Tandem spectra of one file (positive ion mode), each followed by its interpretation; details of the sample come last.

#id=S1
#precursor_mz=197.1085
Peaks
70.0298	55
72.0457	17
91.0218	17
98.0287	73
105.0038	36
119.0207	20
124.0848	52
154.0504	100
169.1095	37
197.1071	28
No confident match or formula. Eluted at 4.8 min.

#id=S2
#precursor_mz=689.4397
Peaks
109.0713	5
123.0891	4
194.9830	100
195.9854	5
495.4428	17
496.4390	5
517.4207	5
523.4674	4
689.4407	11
The ion is C34H67NaO10P+. This ion alone may not settle the call. Eluted at 6.1 min.

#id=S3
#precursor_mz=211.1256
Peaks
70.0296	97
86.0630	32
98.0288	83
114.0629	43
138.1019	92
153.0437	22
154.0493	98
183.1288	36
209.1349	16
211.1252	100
No confident match or formula. Eluted at 4.7 min.

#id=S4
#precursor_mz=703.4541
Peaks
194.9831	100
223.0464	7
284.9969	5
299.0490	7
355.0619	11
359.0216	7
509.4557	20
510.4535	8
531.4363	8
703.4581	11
Best ion formula, uncertain: C35H69NaO10P+. This ion alone may not settle the call. Eluted at 7.0 min.

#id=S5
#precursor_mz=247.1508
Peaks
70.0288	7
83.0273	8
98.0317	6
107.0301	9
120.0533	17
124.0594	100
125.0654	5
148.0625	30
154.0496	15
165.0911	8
No confident match or formula. Eluted at 6.7 min.

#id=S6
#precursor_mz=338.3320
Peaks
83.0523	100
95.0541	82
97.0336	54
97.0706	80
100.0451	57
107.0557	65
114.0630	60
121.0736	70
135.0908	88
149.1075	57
No confident match or formula. Eluted at 6.8 min.

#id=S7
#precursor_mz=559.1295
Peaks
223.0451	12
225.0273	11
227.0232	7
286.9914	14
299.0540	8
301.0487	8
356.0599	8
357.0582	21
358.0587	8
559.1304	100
Best ion formula, uncertain: C26H25ClN6NaO3S+. This scan alone may not settle the call. (p = 0.69). Eluted at 6.2 min.
Assigned peaks: 225.0273 C10H6N2NaO3+ | 299.0540 C15H8N4NaO2+ | 559.1304 C26H25ClN6NaO3S+ (precursor)
Structure candidates for C26H25ClN6O3S [M+Na]+, most likely first: N#CCCN(C1CCCC1)S(=O)(=O)c1ccc(Nc2ncc3c(n2)-c2ccc(Cl)cc2NC(=O)C3)cc1 (0.08) | [C-]#[N+]CCN(C1CCCC1)S(=O)(=O)c1ccc(Nc2ncc3c(n2)-c2ccc(Cl)cc2NC(=O)C3)cc1 (0.03) | none of these (0.89)

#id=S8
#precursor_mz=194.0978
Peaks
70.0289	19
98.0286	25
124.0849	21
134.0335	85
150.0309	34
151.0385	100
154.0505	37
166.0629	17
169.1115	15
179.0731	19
No annotation. Eluted at 4.4 min.

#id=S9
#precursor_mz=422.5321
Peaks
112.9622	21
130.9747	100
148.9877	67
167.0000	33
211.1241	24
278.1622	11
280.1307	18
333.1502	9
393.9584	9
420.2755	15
Likely inorganic or metal-containing ion. (p = 0.80). Eluted at 4.5 min.

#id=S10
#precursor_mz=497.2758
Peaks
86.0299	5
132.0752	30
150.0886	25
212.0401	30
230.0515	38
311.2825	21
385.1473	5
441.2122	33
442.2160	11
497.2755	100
Best ion formula, uncertain: C26H34N8NaO+. This scan alone may not settle the call. Eluted at 5.7 min.

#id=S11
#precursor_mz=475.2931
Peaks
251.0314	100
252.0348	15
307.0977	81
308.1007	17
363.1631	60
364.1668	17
Best ion formula, uncertain: C26H35N8O+. This ion alone may not settle the call. Much of the strong signal is not assigned to this ion. Eluted at 5.7 min.

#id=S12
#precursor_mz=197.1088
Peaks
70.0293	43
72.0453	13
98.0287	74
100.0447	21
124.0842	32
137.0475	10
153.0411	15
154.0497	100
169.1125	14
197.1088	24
Mass differences fit CO to 169.1125. Eluted at 5.4 min.

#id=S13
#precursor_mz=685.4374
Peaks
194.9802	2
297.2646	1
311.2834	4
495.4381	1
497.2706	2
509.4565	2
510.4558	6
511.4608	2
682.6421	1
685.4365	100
Best ion formula, uncertain: C37H67O7P2+. This scan alone may not settle the call. Eluted at 7.3 min.

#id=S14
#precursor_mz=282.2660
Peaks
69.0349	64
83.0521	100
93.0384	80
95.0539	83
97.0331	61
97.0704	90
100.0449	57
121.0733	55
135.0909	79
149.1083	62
Not annotated. Eluted at 6.0 min.

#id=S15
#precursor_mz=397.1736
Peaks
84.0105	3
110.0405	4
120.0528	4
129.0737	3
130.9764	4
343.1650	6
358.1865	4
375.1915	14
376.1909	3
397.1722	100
Best ion formula, uncertain: C20H26N2NaO5+. This scan alone may not settle the call. Eluted at 4.6 min.

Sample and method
Species: Staphylococcus sp.
Acquired on: impact HD
Material: culture extract of skin isolate
Medium: TSB
Setting: human skin isolate
Extract: SPE HLB, 100% MeOH elution
Dataset: Human Skin Microbiome Isolates
